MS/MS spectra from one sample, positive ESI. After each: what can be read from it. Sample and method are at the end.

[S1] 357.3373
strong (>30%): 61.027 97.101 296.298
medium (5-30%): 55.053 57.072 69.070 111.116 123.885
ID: Tentative composition C22H45O3+. This scan alone may not settle the call. (p = 0.72). tR 1691 s.
Fragment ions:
55.053 = C4H7+
61.027 = C2H5O2+
69.070 = C5H9+
97.101 = C7H13+
111.116 = C8H15+

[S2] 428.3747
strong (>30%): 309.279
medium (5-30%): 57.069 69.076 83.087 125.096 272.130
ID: Tentative composition C25H50NO4+. (p = 0.82). tR 1683 s.
Fragment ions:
57.069 = C4H9+
83.087 = C6H11+
125.096 = C8H13O+
309.279 = C20H37O2+ loss of C5H13NO2

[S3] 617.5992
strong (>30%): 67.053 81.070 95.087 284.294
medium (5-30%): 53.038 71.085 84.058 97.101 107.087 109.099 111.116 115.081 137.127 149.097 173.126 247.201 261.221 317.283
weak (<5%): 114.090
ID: Candidate ion formulas, none certain: C40H77N2O2+ 0.52. If right, neutral C40H76N2O2, [M+H]+. Under C40H77N2O2+: fragments: 317.283 C22H37O+, 284.294 C18H38NO+, 261.221 C18H29O+, 149.097 C10H13O+, 114.090 C6H12NO+, 111.116 C8H15+, 107.087 C8H11+, 97.101 C7H13+, 95.087 C7H11+, 81.070 C6H9+, 71.085 C5H11+, 67.053 C5H7+, 53.038 C4H5+. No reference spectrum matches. tR 1691 s.

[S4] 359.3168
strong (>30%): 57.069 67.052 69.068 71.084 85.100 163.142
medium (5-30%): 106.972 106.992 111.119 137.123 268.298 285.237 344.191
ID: Ion formula C21H43O4+; adduct and structure open. Much of the strong signal is not assigned to this ion. tR 1682 s.

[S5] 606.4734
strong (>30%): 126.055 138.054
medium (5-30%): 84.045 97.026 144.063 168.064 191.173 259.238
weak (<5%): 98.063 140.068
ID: Tentative composition C36H64NO6+. (p = 0.85). tR 1682 s.
Fragment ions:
84.045 = C4H6NO+
126.055 = C6H8NO2+
138.054 = C7H8NO2+
168.064 = C8H10NO3+

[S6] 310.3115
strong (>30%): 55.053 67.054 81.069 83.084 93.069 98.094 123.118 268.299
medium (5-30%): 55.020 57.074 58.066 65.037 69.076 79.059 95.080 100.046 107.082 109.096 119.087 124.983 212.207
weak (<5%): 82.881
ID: Tentative composition C20H40NO+. (p = 0.73). tR 1689 s.
Fragment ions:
55.020 = C3H3O+
55.053 = C4H7+
58.066 = C3H8N+
65.037 = C5H5+
67.054 = C5H7+
81.069 = C6H9+
83.084 = C6H11+
93.069 = C7H9+
119.087 = C9H11+ loss of C11H29NO
123.118 = C9H15+ loss of C11H25NO
268.299 = C18H38N+ loss of C2H2O

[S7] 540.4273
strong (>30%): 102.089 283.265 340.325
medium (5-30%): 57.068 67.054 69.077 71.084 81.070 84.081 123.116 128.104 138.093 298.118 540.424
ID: C31H58NO6+; most likely C31H57NO6 as [M+H]+. No structure assigned. (p = 0.80). tR 1686 s.
Ranked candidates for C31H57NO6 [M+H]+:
18% CCCCCCCCCCCCCCCC(=O)OCCN1C(C)(C)CC(OC(=O)CCC(=O)O)CC1(C)C (in silico)
82% none of these
Fragment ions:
57.068 = C4H9+
67.054 = C5H7+
71.084 = C5H11+
81.070 = C6H9+
84.081 = C5H10N+
123.116 = C9H15+
283.265 = C18H35O2+
340.325 = C21H42NO2+
540.424 = C31H58NO6+ precursor

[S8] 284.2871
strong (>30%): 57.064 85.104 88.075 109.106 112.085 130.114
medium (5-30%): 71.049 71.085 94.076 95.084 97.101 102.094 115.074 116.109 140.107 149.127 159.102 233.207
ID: Tentative composition C18H36NO+. The selected precursor is its M+2 isotope peak. tR 1682 s.

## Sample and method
Sample origin: Streptomyces sp.
Acquired on: 6530A Q-TOF LC/MS
Strain: CC228A
Latitude and longitude as deposited: 26.59 N, 102.03 W
Dataset: Mexican Actinobacterial Isolates
Keywords: Streptomyces, Nocardia, Natural products
